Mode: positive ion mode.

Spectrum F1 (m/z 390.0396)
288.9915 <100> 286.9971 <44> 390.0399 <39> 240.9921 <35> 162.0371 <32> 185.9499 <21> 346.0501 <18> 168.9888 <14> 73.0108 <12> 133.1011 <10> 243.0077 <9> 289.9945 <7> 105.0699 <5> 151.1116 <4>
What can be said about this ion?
Neutral losses: CO2 to 346.0501. Formula: undetermined. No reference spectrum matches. Eluted at 308 s.

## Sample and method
Source: Homo sapiens
MS platform: Q Exactive
Study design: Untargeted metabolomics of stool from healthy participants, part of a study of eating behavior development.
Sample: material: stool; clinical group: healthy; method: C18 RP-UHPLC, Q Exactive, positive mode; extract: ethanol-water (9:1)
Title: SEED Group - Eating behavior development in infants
Keywords: Metabolomics
